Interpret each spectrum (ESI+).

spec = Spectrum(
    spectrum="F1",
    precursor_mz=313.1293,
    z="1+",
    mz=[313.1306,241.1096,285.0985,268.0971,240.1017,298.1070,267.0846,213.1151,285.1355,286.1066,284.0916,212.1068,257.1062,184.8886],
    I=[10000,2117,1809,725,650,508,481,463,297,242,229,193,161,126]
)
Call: Mass differences fit CO to 285.1355, C2H4 to 285.0985. Ranked ion formulas (unconfirmed): C16H17N4O3+ (score 0.78, explains 89%). If right, neutral C16H16N4O3, [M+H]+. Under C16H17N4O3+: peaks explained: 285.1355 C15H17N4O2+, 285.0985 C14H13N4O3+, 241.1096 C13H13N4O+, 240.1017 C15H14NO2+, 212.1068 C14H14NO+. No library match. Observed at 380 s.

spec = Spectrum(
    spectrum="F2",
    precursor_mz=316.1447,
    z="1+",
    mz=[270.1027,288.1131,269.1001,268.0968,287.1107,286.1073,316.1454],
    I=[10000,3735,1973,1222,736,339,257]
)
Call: Mass differences fit C2H4 to 288.1131, C2H6O to 270.1027. Ranked ion formulas (unconfirmed): C20H18N3O+ (score 0.76, explains 56%). If right, neutral C20H17N3O, [M+H]+. Under C20H18N3O+: fragments: 288.1131 C18H14N3O+, 270.1027 C18H12N3+. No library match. Observed at 382 s.

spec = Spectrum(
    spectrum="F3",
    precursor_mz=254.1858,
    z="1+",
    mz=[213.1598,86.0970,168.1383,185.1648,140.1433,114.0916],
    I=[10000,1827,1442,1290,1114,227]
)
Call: Fragments with one fitting formula: 140.1433 C9H18N+, 86.0970 C5H12N+. Commonly read as 86.0970 (leucine or isoleucine immonium), though other structures fit. Ranked ion formulas (unconfirmed): C13H24N3O2+ (score 0.35, explains 100%). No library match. Observed at 384 s.

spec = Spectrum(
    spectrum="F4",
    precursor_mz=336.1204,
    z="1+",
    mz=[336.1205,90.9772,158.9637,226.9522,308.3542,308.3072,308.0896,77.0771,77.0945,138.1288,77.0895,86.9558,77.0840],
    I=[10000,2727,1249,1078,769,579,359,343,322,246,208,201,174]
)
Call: Mass differences fit C2H4 to 308.0896. Fragments with one fitting formula: 138.1288 C9H16N+. No confident formula. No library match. Observed at 417 s.

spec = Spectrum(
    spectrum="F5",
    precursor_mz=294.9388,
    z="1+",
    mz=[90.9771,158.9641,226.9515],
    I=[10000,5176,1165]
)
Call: Reads as inorganic or metal-containing ion. (p = 0.80). Observed at 460 s.

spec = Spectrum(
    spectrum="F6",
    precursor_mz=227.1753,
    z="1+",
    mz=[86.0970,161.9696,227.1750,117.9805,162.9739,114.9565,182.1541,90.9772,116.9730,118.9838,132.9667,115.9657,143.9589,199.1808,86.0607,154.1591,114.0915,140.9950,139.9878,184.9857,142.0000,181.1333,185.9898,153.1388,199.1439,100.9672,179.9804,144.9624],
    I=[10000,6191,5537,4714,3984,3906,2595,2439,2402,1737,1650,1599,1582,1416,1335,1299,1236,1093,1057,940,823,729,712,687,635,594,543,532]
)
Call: Tentative composition C12H23N2O2+. Some main peaks are unassigned, so the spectrum may be mixed. Observed at 528 s.

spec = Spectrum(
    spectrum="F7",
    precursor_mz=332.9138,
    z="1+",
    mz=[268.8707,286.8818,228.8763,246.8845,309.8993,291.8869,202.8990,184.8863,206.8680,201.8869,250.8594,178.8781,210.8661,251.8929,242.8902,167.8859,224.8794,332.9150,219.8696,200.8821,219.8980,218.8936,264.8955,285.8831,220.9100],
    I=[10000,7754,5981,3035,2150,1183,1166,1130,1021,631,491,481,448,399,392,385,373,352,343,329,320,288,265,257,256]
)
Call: Reads as inorganic or metal-containing ion. (p = 0.80). Observed at 529 s.

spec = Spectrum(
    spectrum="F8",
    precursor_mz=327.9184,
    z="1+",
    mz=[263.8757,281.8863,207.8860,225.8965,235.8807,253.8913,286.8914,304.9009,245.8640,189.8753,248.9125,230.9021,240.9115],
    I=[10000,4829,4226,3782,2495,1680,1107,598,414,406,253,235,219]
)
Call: Reads as inorganic or metal-containing ion. (p = 0.80). Observed at 530 s.

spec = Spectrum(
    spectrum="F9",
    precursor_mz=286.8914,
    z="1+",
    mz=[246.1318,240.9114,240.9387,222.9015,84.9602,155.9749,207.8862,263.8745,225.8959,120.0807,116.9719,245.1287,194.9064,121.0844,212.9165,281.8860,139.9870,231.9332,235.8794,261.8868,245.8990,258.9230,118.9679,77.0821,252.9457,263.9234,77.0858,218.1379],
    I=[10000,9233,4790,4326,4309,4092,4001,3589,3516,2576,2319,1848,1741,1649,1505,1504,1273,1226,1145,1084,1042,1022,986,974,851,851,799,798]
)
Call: Reads as inorganic or metal-containing ion. (p = 0.80). Observed at 530 s.

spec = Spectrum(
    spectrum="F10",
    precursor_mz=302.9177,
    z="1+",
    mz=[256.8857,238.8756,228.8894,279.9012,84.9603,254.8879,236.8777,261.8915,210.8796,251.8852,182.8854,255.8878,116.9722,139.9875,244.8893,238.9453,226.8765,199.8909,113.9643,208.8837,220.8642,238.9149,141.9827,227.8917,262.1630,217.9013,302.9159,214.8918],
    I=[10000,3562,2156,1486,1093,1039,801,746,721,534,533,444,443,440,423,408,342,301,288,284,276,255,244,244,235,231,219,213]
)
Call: Reads as inorganic or metal-containing ion. (p = 0.80). Observed at 531 s.

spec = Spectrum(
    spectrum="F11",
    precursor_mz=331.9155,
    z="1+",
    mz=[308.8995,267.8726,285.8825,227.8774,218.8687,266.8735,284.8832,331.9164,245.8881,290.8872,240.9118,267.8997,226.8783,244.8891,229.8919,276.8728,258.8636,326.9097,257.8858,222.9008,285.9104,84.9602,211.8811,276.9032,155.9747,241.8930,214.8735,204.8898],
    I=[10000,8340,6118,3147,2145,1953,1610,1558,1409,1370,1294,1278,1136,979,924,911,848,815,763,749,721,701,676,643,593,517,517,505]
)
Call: Reads as inorganic or metal-containing ion. (p = 0.80). Observed at 531 s.

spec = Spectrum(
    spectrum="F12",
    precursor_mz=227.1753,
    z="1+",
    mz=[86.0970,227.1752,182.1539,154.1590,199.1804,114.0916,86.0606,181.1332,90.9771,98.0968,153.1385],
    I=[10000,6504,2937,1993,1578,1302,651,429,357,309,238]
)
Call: Tentatively Cyclo(L-leucyl-leucyl), CC(C)CC1NC(=O)C(CC(C)C)NC1=O or a related isomer (C12H22N2O2, [M+H]+). Likely class: Carboxylic acids and derivatives. (p = 0.52). Observed at 558 s.
Candidates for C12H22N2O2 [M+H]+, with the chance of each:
Cyclo(L-leucyl-leucyl), CC(C)CC1NC(=O)C(CC(C)C)NC1=O: 31%
Cyclo-(Leu-Ile), CCC(C)C1N=C(O)C(CC(C)C)N=C1O: 4%
not listed: 65%
Peak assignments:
86.0606: C4H8NO+
86.0970: C5H12N+
114.0916: C6H12NO+
154.1590: C10H20N+ (loss of C2H3NO2)
181.1332: C10H17N2O+ (loss of C2H6O)
182.1539: C11H20NO+ (loss of CH3NO)
199.1804: C11H23N2O+ (loss of CO)
227.1752: precursor

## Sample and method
Mass spectrometer: Q Exactive
Run type: pooled QC
Project: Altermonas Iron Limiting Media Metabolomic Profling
